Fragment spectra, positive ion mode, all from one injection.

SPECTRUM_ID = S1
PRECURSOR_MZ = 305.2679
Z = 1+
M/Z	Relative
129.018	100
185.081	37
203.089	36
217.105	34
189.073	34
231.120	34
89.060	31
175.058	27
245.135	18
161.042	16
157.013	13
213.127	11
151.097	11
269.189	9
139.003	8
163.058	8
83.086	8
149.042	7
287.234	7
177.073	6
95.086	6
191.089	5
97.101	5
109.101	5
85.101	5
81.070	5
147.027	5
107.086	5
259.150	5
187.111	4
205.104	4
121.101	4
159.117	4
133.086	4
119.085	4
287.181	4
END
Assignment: Fragments with one fitting formula: 97.101 C7H13+, 95.086 C7H11+, 89.060 C4H9O2+, 85.101 C6H13+, 83.086 C6H11+. Often a marker: 89.060 (polyethylene glycol unit); isomers are possible. No formula scored well. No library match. RT 640 s.

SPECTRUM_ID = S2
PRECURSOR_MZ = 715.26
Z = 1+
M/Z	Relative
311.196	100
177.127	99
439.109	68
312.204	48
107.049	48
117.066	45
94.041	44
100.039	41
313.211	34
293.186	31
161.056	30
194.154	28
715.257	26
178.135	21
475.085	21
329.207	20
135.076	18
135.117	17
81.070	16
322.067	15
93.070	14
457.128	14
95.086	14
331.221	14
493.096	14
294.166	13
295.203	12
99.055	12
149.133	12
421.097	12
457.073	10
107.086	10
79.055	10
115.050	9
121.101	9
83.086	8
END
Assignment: Fragments with one fitting formula: 149.133 C11H17+, 135.117 C10H15+, 121.101 C9H13+, 117.066 C4H9N2O2+, 115.050 C4H7N2O2+, 107.086 C8H11+, 100.039 C4H6NO2+, 99.055 C4H7N2O+, 95.086 C7H11+, 93.070 C7H9+, 83.086 C6H11+, 81.070 C6H9+, 79.055 C6H7+. No formula scored well. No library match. RT 638 s.

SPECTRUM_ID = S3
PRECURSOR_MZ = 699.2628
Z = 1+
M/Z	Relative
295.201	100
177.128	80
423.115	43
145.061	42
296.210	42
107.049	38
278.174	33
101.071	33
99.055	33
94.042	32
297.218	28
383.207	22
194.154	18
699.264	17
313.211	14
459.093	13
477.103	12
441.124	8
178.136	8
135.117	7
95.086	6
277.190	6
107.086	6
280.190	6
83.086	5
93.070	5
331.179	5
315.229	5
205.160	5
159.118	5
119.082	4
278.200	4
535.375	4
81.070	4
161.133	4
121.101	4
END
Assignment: Fragments with one fitting formula: 145.061 C5H9N2O3+, 135.117 C10H15+, 107.086 C8H11+, 107.049 C7H7O+, 101.071 C4H9N2O+, 99.055 C4H7N2O+, 95.086 C7H11+, 83.086 C6H11+. No formula scored well. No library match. RT 637 s.

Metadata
Source given for the study: environmental samples
Mass spectrometer: Q Exactive
Preparation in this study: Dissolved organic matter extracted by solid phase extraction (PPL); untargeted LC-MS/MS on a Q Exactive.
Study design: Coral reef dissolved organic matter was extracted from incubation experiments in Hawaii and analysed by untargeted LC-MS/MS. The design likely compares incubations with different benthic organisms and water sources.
Sample: extract: solid phase extraction PPL; setting: coral reef incubation experiment; material: coral reef dissolved organic matter (PPL extract)
Data set: Coral reef DOM - REACTOME Hawaii 2017
Tags: Coral, Incubation, Marine DOM
